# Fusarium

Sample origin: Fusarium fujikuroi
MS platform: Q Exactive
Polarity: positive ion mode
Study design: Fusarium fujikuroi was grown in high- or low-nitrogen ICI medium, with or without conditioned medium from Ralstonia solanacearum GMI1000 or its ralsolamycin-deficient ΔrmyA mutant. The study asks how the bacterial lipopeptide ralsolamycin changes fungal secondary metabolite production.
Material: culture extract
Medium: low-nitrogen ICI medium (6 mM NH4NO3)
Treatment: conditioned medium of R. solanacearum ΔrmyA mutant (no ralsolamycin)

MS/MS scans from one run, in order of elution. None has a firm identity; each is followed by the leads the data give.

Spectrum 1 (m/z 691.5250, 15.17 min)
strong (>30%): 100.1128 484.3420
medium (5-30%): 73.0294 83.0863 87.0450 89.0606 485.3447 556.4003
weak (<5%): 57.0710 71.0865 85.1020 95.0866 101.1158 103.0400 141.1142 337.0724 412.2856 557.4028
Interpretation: Fragments with one fitting formula: 100.1128 C6H14N+, 89.0606 C4H9O2+, 87.0450 C4H7O2+, 83.0863 C6H11+, 73.0294 C3H5O2+.

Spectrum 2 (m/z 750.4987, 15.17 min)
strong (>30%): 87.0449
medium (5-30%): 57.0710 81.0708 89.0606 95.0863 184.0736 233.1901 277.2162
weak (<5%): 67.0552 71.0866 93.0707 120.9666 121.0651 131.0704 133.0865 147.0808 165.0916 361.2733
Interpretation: Tentatively CCCCCCCCc1ccc(OCCOCCOCCOCCOCCOCCOCCOCCOCCOCCOCCOC(C)=O)cc1 or a related isomer (C38H68O13, [M+NH4]+).
Assigned peaks: m/z 277.2162 C18H29O2+; m/z 233.1901 C16H25O+; m/z 184.0736 C9H12O4+•; m/z 147.0808 C10H11O+; m/z 133.0865 C6H13O3+; m/z 121.0651 C8H9O+; m/z 95.0863 C7H11+; m/z 93.0707 C7H9+; m/z 89.0606 C4H9O2+; m/z 87.0449 C4H7O2+; m/z 81.0708 C6H9+; m/z 71.0866 C5H11+; m/z 67.0552 C5H7+; m/z 57.0710 C4H9+
Structure candidates for C38H68O13 [M+NH4]+, most likely first: CCCCCCCCc1ccc(OCCOCCOCCOCCOCCOCCOCCOCCOCCOCCOCCOC(C)=O)cc1 0.29; something else 0.71

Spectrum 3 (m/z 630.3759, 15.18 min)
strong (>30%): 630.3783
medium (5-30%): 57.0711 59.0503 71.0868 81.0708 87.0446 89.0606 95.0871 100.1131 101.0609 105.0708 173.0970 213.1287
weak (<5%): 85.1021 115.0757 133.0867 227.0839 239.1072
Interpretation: C34H57KNO7+; most likely C34H57NO7 as [M+K]+. No structure assigned. Another ion of the same compound would help confirm this.
Assigned peaks: m/z 630.3783 precursor; m/z 239.1072 C16H15O2+; m/z 227.0839 C13H16KO+; m/z 213.1287 C15H17O+; m/z 173.0970 C12H13O+; m/z 115.0757 C6H11O2+; m/z 105.0708 C8H9+; m/z 101.0609 C5H9O2+; m/z 100.1131 C6H14N+; m/z 87.0446 C4H7O2+; m/z 85.1021 C6H13+; m/z 81.0708 C6H9+; m/z 59.0503 C3H7O+

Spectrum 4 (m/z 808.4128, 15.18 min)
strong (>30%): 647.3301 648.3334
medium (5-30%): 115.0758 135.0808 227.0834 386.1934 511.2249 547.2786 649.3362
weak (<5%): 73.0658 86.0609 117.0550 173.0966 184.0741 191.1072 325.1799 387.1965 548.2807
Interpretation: Fragments with one fitting formula: 135.0808 C9H11O+, 115.0758 C6H11O2+.

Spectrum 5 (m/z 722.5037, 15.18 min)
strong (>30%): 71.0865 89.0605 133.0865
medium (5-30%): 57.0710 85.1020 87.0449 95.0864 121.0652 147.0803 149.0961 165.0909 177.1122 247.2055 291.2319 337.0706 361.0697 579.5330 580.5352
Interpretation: Tentatively CCCCCCCCCc1ccc(OCCOCCOCCOCCOCCOCCOCCOCCOCCOCCOCCO)cc1 or a related isomer (C37H68O12, [M+NH4]+). Likely class: Phenol ethers.
Assigned peaks: m/z 291.2319 C19H31O2+; m/z 247.2055 C17H27O+; m/z 177.1122 C8H17O4+; m/z 165.0909 C10H13O2+; m/z 149.0961 C10H13O+; m/z 147.0803 C10H11O+; m/z 133.0865 C6H13O3+; m/z 121.0652 C8H9O+; m/z 95.0864 C7H11+; m/z 89.0605 C4H9O2+; m/z 87.0449 C4H7O2+; m/z 85.1020 C6H13+; m/z 71.0865 C5H11+; m/z 57.0710 C4H9+
Structure candidates for C37H68O12 [M+NH4]+, most likely first: CCCCCCCCCc1ccc(OCCOCCOCCOCCOCCOCCOCCOCCOCCOCCOCCO)cc1 0.37; CCCCCCC(C)(C)c1ccc(OCCOCCOCCOCCOCCOCCOCCOCCOCCOCCOCCO)cc1 0.11; CCC(C)CCC(CC)c1ccc(OCCOCCOCCOCCOCCOCCOCCOCCOCCOCCOCCO)cc1 0.06; something else 0.46

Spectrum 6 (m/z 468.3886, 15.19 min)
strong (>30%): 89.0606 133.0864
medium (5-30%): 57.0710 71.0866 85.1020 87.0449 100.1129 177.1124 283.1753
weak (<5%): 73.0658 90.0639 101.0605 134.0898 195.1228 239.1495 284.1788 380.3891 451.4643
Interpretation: C24H54NO7+; most likely C24H50O7 as [M+NH4]+. No structure assigned. Likely class: Organooxygen compounds.
Assigned peaks: m/z 283.1753 C12H27O7+; m/z 239.1495 C10H23O6+; m/z 87.0449 C4H7O2+; m/z 85.1020 C6H13+; m/z 71.0866 C5H11+; m/z 57.0710 C4H9+
Structure candidates for C24H50O7 [M+NH4]+, most likely first: Hexaethylene glycol monododecyl ether, CCCCCCCCCCCCOCCOCCOCCOCCOCCOCCO 0.38; CCCCCCCCCCC(C)OCCOCCOCCOCCOCCOCCO (in silico) 0.05; something else 0.57

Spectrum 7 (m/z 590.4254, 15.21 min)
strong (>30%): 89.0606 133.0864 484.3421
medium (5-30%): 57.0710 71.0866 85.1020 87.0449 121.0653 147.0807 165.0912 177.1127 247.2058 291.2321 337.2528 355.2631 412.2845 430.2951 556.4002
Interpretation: Tentatively CCCCCCCCCc1ccc(OCCOCCOCCOCCOCCOCCOCCOCCO)cc1 or a related isomer (C31H56O9, [M+NH4]+).
Assigned peaks: m/z 556.4002 C31H56O8+•; m/z 484.3421 C27H48O7+•; m/z 412.2845 C23H40O6+•; m/z 291.2321 C19H31O2+; m/z 247.2058 C17H27O+; m/z 165.0912 C10H13O2+; m/z 147.0807 C10H11O+; m/z 121.0653 C8H9O+; m/z 87.0449 C4H7O2+; m/z 85.1020 C6H13+; m/z 71.0866 C5H11+; m/z 57.0710 C4H9+
Structure candidates for C31H56O9 [M+NH4]+, most likely first: CCCCCCCCCc1ccc(OCCOCCOCCOCCOCCOCCOCCOCCO)cc1 0.16; something else 0.84

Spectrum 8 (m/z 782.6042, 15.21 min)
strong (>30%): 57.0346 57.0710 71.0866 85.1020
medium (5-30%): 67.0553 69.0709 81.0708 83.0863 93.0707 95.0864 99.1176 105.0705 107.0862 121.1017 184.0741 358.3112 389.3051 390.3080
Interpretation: Tentative composition C45H85NO7P+.
Assigned peaks: m/z 389.3051 C25H41O3+; m/z 358.3112 C24H40NO+; m/z 184.0741 C5H15NO4P+; m/z 121.1017 C9H13+; m/z 107.0862 C8H11+; m/z 105.0705 C8H9+; m/z 99.1176 C7H15+; m/z 95.0864 C7H11+; m/z 93.0707 C7H9+; m/z 85.1020 C6H13+; m/z 83.0863 C6H11+; m/z 81.0708 C6H9+; m/z 71.0866 C5H11+; m/z 69.0709 C5H9+; m/z 67.0553 C5H7+; m/z 57.0710 C4H9+; m/z 57.0346 C3H5O+

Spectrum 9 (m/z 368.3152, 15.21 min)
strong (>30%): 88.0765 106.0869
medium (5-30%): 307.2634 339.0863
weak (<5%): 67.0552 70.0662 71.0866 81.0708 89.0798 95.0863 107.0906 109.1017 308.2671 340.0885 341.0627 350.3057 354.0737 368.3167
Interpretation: Tentatively the lipid FA 18:2 amide of diethanolamine (C22H41NO3, [M+H]+).
Assigned peaks: m/z 368.3167 precursor; m/z 307.2634 C20H35O2+ (loss of C2H7NO); m/z 106.0869 C4H12NO2+; m/z 88.0765 C4H10NO+; m/z 70.0662 C4H8N+

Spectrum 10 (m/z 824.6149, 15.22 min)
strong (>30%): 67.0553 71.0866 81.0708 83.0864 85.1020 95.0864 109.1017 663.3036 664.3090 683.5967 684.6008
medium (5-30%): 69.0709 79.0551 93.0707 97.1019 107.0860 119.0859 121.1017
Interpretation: The ion is C47H87NO8P+.
Assigned peaks: m/z 683.5967 C45H79O4+; m/z 121.1017 C9H13+; m/z 119.0859 C9H11+; m/z 109.1017 C8H13+; m/z 107.0860 C8H11+; m/z 97.1019 C7H13+; m/z 95.0864 C7H11+; m/z 93.0707 C7H9+; m/z 85.1020 C6H13+; m/z 83.0864 C6H11+; m/z 81.0708 C6H9+; m/z 79.0551 C6H7+; m/z 71.0866 C5H11+; m/z 69.0709 C5H9+; m/z 67.0553 C5H7+

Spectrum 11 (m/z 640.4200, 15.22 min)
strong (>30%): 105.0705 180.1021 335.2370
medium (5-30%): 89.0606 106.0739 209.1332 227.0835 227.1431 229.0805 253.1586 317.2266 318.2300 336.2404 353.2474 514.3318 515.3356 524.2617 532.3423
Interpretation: Fragments with one fitting formula: 105.0705 C8H9+, 89.0606 C4H9O2+.

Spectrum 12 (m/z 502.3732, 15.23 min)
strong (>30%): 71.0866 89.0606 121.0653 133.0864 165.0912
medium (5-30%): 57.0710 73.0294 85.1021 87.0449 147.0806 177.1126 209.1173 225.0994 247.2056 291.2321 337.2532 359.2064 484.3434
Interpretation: Tentatively CCCCCCCCCc1ccc(OCCOCCOCCOCCOCCOCCO)cc1 or a related isomer (C27H48O7, [M+NH4]+).
Assigned peaks: m/z 484.3434 C27H48O7+•; m/z 359.2064 C18H31O7+; m/z 247.2056 C17H27O+; m/z 225.0994 C11H15NO4+•; m/z 209.1173 C12H17O3+; m/z 165.0912 C10H13O2+; m/z 147.0806 C10H11O+; m/z 121.0653 C8H9O+; m/z 87.0449 C4H7O2+; m/z 85.1021 C6H13+; m/z 73.0294 C3H5O2+; m/z 71.0866 C5H11+; m/z 57.0710 C4H9+
Structure candidates for C27H48O7 [M+NH4]+, most likely first: CCCCCCC(C)(C)c1ccc(OCCOCCOCCOCCOCCOCCO)cc1 0.21; CCCCCCCCCc1ccc(OCCOCCOCCOCCOCCOCCO)cc1 0.14; something else 0.65

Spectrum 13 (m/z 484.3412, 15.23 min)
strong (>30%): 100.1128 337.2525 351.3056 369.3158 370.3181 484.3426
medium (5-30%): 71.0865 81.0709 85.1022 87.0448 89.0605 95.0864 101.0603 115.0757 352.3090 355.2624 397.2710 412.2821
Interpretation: Fragments with one fitting formula: 115.0757 C6H11O2+, 101.0603 C5H9O2+, 100.1128 C6H14N+, 95.0864 C7H11+, 89.0605 C4H9O2+, 87.0448 C4H7O2+, 85.1022 C6H13+, 81.0709 C6H9+, 71.0865 C5H11+. Possible markers: 89.0605 (polyethylene glycol unit).

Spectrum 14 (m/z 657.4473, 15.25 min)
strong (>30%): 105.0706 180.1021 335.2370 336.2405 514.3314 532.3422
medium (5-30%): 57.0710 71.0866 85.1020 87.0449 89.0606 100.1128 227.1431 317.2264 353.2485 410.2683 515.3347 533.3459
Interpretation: Candidate ion formulas, none certain: C38H61N2O7+ (81% of fragment height). Fragments with one fitting formula: 105.0706 C8H9+, 100.1128 C6H14N+, 89.0606 C4H9O2+, 87.0449 C4H7O2+, 85.1020 C6H13+. Possible markers: 89.0606 (polyethylene glycol unit).

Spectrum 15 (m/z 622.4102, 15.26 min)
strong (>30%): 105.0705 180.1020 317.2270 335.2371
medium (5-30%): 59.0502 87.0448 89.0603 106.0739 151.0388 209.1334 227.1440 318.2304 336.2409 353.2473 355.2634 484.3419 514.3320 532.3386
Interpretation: Candidate ion formulas, none certain: C38H56NO6+ (86% of fragment height). Assuming C38H56NO6+: peaks explained: 484.3419 C30H46NO4+, 355.2634 C24H35O2+, 353.2473 C24H33O2+, 335.2371 C24H31O+, 317.2270 C24H29+, 227.1440 C16H19O+, 209.1334 C16H17+, 180.1020 C10H14NO2+, 151.0388 C8H7O3+, 105.0705 C8H9+, 87.0448 C4H7O2+, 59.0502 C3H7O+.
